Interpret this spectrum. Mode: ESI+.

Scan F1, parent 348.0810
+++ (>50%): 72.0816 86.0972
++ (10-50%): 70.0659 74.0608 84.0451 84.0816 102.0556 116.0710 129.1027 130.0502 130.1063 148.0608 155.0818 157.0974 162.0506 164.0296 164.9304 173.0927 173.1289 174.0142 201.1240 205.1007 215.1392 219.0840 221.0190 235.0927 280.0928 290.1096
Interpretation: Small ions: 173.0927 C7H13N2O3+, 157.0974 C7H13N2O2+, 155.0818 C7H11N2O2+, 148.0608 C5H10NO4+, 130.0502 C5H8NO3+, 129.1027 C6H13N2O+, 116.0710 C5H10NO2+, 102.0556 C4H8NO2+, 86.0972 C5H12N+, 84.0816 C5H10N+, 84.0451 C4H6NO+, 74.0608 C3H8NO+. Formula: undetermined. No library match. Retention 38 s.

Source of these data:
Organism: Bacteroides thetaiotaomicron
Mass spectrometer: Q Exactive
Strain: VPI-5482
Time: 24 h
Treatment: no chemical mixture (control)
Method: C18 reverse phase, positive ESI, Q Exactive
Extract: methanol-water 1:1
Study: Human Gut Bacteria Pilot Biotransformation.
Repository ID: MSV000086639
